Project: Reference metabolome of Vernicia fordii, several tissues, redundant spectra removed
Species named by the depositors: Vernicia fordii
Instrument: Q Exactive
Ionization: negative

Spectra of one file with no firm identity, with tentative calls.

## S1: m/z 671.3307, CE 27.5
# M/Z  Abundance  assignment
59.013  0.111
71.013  0.071
83.049  0.079
89.023  0.043
97.029  0.051
101.023  0.052
109.065  0.214  C7H9O-
163.112  0.165  C11H15O-
181.123  0.044  C11H17O2-
207.103  0.595  C12H15O3-
208.106  0.038
209.118  1.000  C12H17O3-
210.122  0.062
225.113  0.299  C12H17O4-
227.129  0.142  C12H19O4-
253.093  0.109  C9H17O8-
399.218  0.059  C24H31O5-
417.228  0.050  C24H33O6-
461.205  0.105  C21H33O11-
635.309  0.122  C33H47O12- (loss of 2 H2O)
653.319  0.152  C33H49O13- (loss of H2O)
671.328  0.296  C33H51O14- precursor
ID: Ion C33H51O14-, likely [M-H]- of C33H52O14; structure open. Confidence 0.81.

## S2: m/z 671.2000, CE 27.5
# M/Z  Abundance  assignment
71.013  0.033
95.013  0.024
107.013  0.099
111.008  0.027
113.024  0.018
123.008  0.125
125.024  0.525  C6H5O3-
126.027  0.017
136.016  0.110  C7H4O3-•
137.024  0.020
139.003  0.039
140.011  0.034
151.003  0.085
151.040  0.090  C8H7O3-
168.006  0.048
169.014  0.660  C7H5O5-
170.017  0.026
183.030  0.047  C8H7O5-
211.025  0.023
313.057  0.164  C13H13O9-
327.124  0.020
671.200  1.000  C33H35O15- precursor
ID: [M-H]- of C33H36O15; a weak lead is COc1cc(C2OCC3C(c4ccc(OC5OC(COC(=O)c6cc(O)c(O)c(O)c6)C(O)C(O)C5O)c(OC)c4)OCC23)ccc1O or something close to it. Confidence 0.52.
Candidates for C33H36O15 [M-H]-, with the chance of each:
  COc1cc(C2OCC3C(c4ccc(OC5OC(COC(=O)c6cc(O)c(O)c(O)c6)C(O)C(O)C5O)c(OC)c4)OCC23)ccc1O, p=0.38
  other, p=0.62

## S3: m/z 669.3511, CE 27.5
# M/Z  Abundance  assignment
59.013  0.056
69.033  0.027
71.013  0.040
83.049  0.033
89.023  0.029
101.023  0.033
113.024  0.021
163.112  0.033
167.107  0.032
169.013  0.022
179.144  0.029
195.139  0.094  C12H19O2-
205.124  0.102  C13H17O2-
209.118  0.806  C12H17O3-
210.122  0.037
223.134  1.000  C13H19O3-
224.137  0.057
227.129  0.143  C12H19O4-
235.083  0.042  C9H15O7-
253.093  0.100  C9H17O8-
261.151  0.023
459.225  0.116  C22H35O10-
ID: Ion formula probably C34H53O13-. Confidence 0.56.

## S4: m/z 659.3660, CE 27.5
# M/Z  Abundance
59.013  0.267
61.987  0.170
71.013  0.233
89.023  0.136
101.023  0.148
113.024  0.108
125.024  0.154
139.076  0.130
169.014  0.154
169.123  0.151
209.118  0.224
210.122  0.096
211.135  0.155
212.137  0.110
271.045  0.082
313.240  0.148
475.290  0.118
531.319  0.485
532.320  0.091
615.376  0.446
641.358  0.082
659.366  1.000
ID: Precursor loses H2O to 641.358, CO2 to 615.376. Formula: undetermined. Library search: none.

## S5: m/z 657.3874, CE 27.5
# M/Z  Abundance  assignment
59.013  0.028
61.987  0.021
71.013  0.021
123.008  0.029
125.024  0.055  C6H5O3-
135.045  0.032  C8H7O2-
136.052  0.327  C8H8O2-•
149.060  0.091  C9H9O2-
150.068  0.082  C9H10O2-•
164.084  0.033
165.092  0.222  C10H13O2-
169.014  0.062  C7H5O5-
209.119  0.078  C12H17O3-
211.134  0.056  C12H19O3-
329.235  0.071  C18H33O5-
434.304  0.039  C26H42O5-•
449.328  0.157  C27H45O5-
450.329  0.023
477.323  0.042  C28H45O6- (loss of C6H12O6)
495.333  0.347  C28H47O7- (loss of C6H10O5)
496.337  0.048
657.390  1.000  C34H57O12- precursor
ID: Ion C34H57O12-, likely [M-H]- of C34H58O12; structure open. Confidence 0.75.

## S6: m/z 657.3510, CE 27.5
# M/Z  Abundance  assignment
59.013  0.033
71.013  0.029
83.049  0.041
101.024  0.029
163.112  0.035
165.128  0.024
183.139  0.065  C11H19O2-
209.118  1.000  C12H17O3-
210.122  0.061
211.134  0.999  C12H19O3-
212.137  0.068
227.129  0.152  C12H19O4-
235.083  0.032
253.093  0.106  C9H17O8-
447.224  0.047  C21H35O10-
ID: Ion C33H53O13-, likely [M-H]- of C33H54O13; structure open. Confidence 0.73.

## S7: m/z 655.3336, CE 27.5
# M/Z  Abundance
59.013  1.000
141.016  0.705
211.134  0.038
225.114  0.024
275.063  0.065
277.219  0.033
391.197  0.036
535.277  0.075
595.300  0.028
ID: Ion formula probably C33H51O13-. This spectrum alone may not be enough to confirm it.

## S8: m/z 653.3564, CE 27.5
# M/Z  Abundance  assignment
59.013  0.053
71.013  0.042
89.023  0.021
101.023  0.032
113.024  0.022
167.107  0.023
179.143  0.026
183.139  0.072  C11H19O2-
193.123  0.027
195.139  0.086  C12H19O2-
205.123  0.085  C13H17O2-
211.134  1.000  C12H19O3-
212.137  0.059
223.134  0.767  C13H19O3-
224.137  0.051
235.082  0.036
253.094  0.078  C9H17O8-
441.213  0.021
447.225  0.067  C21H35O10-
459.225  0.101  C22H35O10- (loss of C12H18O2)
ID: Ion C34H53O12-, likely [M-H]- of C34H54O12; structure open. Confidence 0.75.

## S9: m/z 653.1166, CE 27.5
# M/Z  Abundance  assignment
123.008  0.015
125.024  0.049  C6H5O3-
161.024  0.018
169.014  0.049  C7H5O5-
242.994  0.042
258.018  0.036
270.989  0.460
271.993  0.033
283.997  0.065
285.005  0.128
286.012  0.077
298.984  0.662
299.991  0.173
300.999  0.063
313.000  0.230
314.008  0.531
315.014  0.089
329.031  0.066  C16H9O8-
653.116  1.000  C31H25O16- precursor
ID: Ion formula probably C31H25O16-. Confidence 0.58.

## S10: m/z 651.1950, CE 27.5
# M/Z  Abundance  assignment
59.013  0.052
61.987  0.048
71.013  0.050
95.013  0.029
96.959  0.033
107.013  0.103
123.008  0.088
125.024  0.750  C6H5O3-
137.024  0.034
139.003  0.047
140.011  0.048
151.003  0.047
168.006  0.124  C7H4O5-•
169.014  1.000  C7H5O5-
170.017  0.044
193.014  0.059  C9H5O5-
211.025  0.386  C9H7O6-
271.046  0.307  C11H11O8-
313.057  0.066  C13H13O9-
483.079  0.483  C20H19O14- (loss of C10H16O2)
484.082  0.049
651.195  0.705  C30H35O16- precursor
ID: Ion C30H35O16-, likely [M-H]- of C30H36O16; structure open. Confidence 0.74.

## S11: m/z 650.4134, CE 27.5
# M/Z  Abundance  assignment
59.013  0.442
71.013  0.293
72.992  0.038
85.028  0.054
89.023  0.319
101.023  0.191
109.029  0.046
113.023  0.083
119.034  0.132  C4H7O4-
123.044  0.050  C7H7O2-
125.024  0.175  C6H5O3-
126.092  0.048  C7H12NO-
137.024  0.041  C7H5O3-
151.040  0.081  C8H7O3-
179.056  0.081  C6H11O6-
225.222  0.075  C15H29O-
271.229  0.044  C16H31O3-
289.073  0.105
410.328  0.161
428.337  0.069
590.392  1.000  C31H52N5O6- (loss of C2H4O2)
591.397  0.186
ID: Ion formula probably C33H56N5O8-. Confidence 0.55.

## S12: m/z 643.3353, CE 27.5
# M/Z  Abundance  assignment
59.013  0.032
61.987  0.021
71.013  0.032
83.049  0.048
89.023  0.021
101.024  0.032
119.049  0.337  C8H7O-
145.029  0.091  C9H5O2-
163.113  0.033
165.128  0.025
169.123  0.041  C10H17O2-
197.118  0.683  C11H17O3-
198.121  0.038
209.118  1.000  C12H17O3-
210.122  0.070
227.129  0.139  C12H19O4-
235.082  0.023
253.093  0.078  C9H17O8-
373.225  0.020
523.330  0.142
524.332  0.020
ID: Ion C32H51O13-, likely [M-H]- of C32H52O13; structure open. Confidence 0.70.

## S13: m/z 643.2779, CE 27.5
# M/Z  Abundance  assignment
59.013  0.097
71.013  0.067
83.013  0.041
89.023  0.048
97.028  0.043
109.029  0.086  C6H5O2-
121.029  0.053  C7H5O2-
122.037  0.092  C7H6O2-•
123.045  0.062  C7H7O2-
124.016  0.038
125.024  0.051  C6H5O3-
137.024  0.296  C7H5O3-
149.024  0.043  C8H5O3-
161.060  0.049  C10H9O2-
164.011  0.059
165.019  0.433  C8H5O4-
179.034  0.053  C9H7O4-
203.071  0.069  C12H11O3-
205.051  0.106  C11H9O4-
419.224  0.038  C27H31O4-
481.224  0.037  C28H33O7- (loss of C6H10O5)
643.277  1.000  C34H43O12- precursor
ID: Ion C34H43O12-, likely [M-H]- of C34H44O12; structure open. Confidence 0.81.

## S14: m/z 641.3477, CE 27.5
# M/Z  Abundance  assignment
78.958  1.000
83.049  0.061
96.969  0.100
152.995  0.666  C3H6O5P-
163.113  0.039
165.129  0.033
209.118  0.752  C12H17O3-
210.122  0.046
211.133  0.024
227.129  0.106  C12H19O4-
277.218  0.337  C18H29O2-
278.222  0.025
363.122  0.451  C15H24O8P-
364.126  0.033
381.133  0.104  C15H26O9P-
413.210  0.077  C21H34O6P-
431.223  0.043
641.348  0.405  C33H54O10P- precursor
ID: Ion formula C33H54O10P-; adduct and structure open. Confidence 0.98.

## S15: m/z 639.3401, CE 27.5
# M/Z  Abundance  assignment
59.013  0.232
61.987  0.259
71.013  0.239
78.958  0.267
89.023  0.093
101.023  0.179
113.024  0.104  C5H5O3-
125.096  0.165  C8H13O-
136.052  0.107  C8H8O2-•
152.995  0.158
171.102  0.541  C9H15O3-
209.118  0.629  C12H17O3-
211.134  0.713  C12H19O3-
215.144  0.157  C15H19O-
233.155  0.393  C15H21O2-
249.150  0.277  C15H21O3-
385.239  0.330  C24H33O4-
403.250  0.403  C24H35O5-
607.292  0.091
621.330  1.000  C33H49O11- (loss of H2O)
622.332  0.241
639.336  0.566  C33H51O12- precursor
ID: Ion formula probably C33H51O12-. Confidence 0.63.

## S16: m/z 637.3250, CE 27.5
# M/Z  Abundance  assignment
59.013  0.148
61.987  0.045
71.013  0.119
85.028  0.034
87.008  0.049
89.023  0.050
101.023  0.088
113.023  0.053
125.097  0.117  C8H13O-
171.102  0.034
185.118  0.035
187.149  0.045  C14H19-
209.118  0.097  C12H17O3-
213.129  0.060  C15H17O-
231.139  0.117  C15H19O2-
373.239  0.033
383.224  0.147  C24H31O4-
401.234  0.179  C24H33O5-
419.243  0.043  C24H35O6-
619.314  1.000  C33H47O11- (loss of H2O)
620.317  0.147
637.325  0.333  C33H49O12- precursor
ID: Ion formula probably C33H49O12-. Confidence 0.56.

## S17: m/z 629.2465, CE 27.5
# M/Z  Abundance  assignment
59.013  1.000
125.024  0.150  C6H5O3-
149.024  0.343  C8H5O3-
150.032  0.333  C8H6O3-•
161.072  0.081
164.047  0.141  C9H8O3-•
165.055  0.535  C9H9O3-
169.014  0.128  C7H5O5-
189.067  0.097
195.066  0.454  C10H11O4-
229.098  0.071
298.984  0.089
299.991  0.146
300.999  0.070
305.115  0.112
344.127  0.114  C19H20O6-•
359.151  0.770  C20H23O6-
360.154  0.089
407.172  0.626  C21H27O8-
408.175  0.070
467.171  0.070  C26H27O8- (loss of C3H14O7)
485.179  0.088
ID: Ion C29H41O15-, likely [M+CH3COO]- of C27H38O13; structure open. Confidence 0.92.
Candidates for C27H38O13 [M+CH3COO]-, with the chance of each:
  COc1cc(C(O)C(CO)Oc2c(OC)cc(CCCO)cc2OC)ccc1OC1OC(CO)C(O)C(O)C1O, p=0.49
  other, p=0.51

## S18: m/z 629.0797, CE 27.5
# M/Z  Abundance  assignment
71.013  0.022
107.013  0.032
123.008  0.028
125.024  0.223  C6H5O3-
151.003  0.020
169.014  0.239  C7H5O5-
242.994  0.028
244.000  0.019
258.017  0.026
270.989  0.267
271.996  0.041
283.997  0.045
285.005  0.075
286.013  0.043
298.984  0.361
299.992  0.585
300.999  0.188
313.000  0.117
313.055  0.030
314.007  0.328
315.015  0.215
629.079  1.000  C28H21O17- precursor
ID: Ion formula probably C28H21O17-. Confidence 0.63.

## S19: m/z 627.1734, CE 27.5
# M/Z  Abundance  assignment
67.018  0.029
71.008  0.029
71.013  0.027
85.028  0.092
87.008  0.030
93.034  0.206
109.028  0.025
111.044  0.055  C6H7O2-
119.050  0.096  C8H7O-
127.039  0.022
137.024  0.041  C7H5O3-
155.034  0.041  C7H7O4-
163.039  0.109  C9H7O3-
173.045  0.893  C7H9O5-
174.048  0.051
191.056  1.000  C7H11O6-
192.059  0.049
337.094  0.332  C16H17O8-
338.097  0.032
341.067  0.024
435.108  0.039
ID: Ion formula probably C31H31O14-. Confidence 0.51.

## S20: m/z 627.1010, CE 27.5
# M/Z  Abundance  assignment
123.008  0.026
125.024  0.031
173.024  0.032
185.024  0.033
189.019  0.032
201.019  0.036
203.035  0.032
217.014  0.033
229.014  0.075
231.030  0.029
245.009  0.061
257.009  0.046
273.005  0.059
274.012  0.035
275.020  0.146  C13H7O7-
283.997  0.032
299.992  0.030
300.999  1.000
302.003  0.082
463.053  0.163  C20H15O13- (loss of C9H8O3)
465.120  0.036
627.100  0.509  C29H23O16- precursor
ID: Ion formula probably C29H23O16-. Likely class: Tannins. Confidence 0.58.

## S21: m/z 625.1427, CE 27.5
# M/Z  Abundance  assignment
110.000  0.040
125.024  0.046  C6H5O3-
139.003  0.067
151.003  0.080
152.011  0.040
165.991  0.067
178.998  0.084
199.039  0.034
227.035  0.043  C13H7O4-
242.022  0.034
243.030  0.073  C13H7O5-
255.031  0.066
270.017  0.065
271.025  0.321
272.032  0.047
287.020  0.129
288.029  0.054  C14H8O7-•
299.020  0.373
300.025  0.050
316.023  0.510  C15H8O8-•
317.030  0.278  C15H9O8-
625.142  1.000  C27H29O17- precursor
ID: Likely myricetin-3-rutinoside, CC1OC(OCC2OC(Oc3c(-c4cc(O)c(O)c(O)c4)oc4cc(O)cc(O)c4c3=O)C(O)C(O)C2O)C(O)C(O)C1O or a close isomer (C27H30O17, [M-H]-). Confidence 0.78.

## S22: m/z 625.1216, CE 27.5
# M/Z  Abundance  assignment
71.013  0.070
93.034  0.120
101.024  0.050  C4H5O3-
125.024  0.067  C6H5O3-
137.024  0.125  C7H5O3-
269.981  0.202
285.005  0.155
297.005  0.046
297.976  0.428
298.982  0.060
299.021  0.059
299.202  0.051
300.205  0.058
313.000  0.748
314.004  0.097
327.016  0.080
328.023  0.269
329.030  0.052  C16H9O8-
343.047  0.196  C17H11O8-
462.259  0.085
463.264  0.044
625.121  1.000  C30H25O15- precursor
ID: Ion formula probably C30H25O15-. Confidence 0.66.
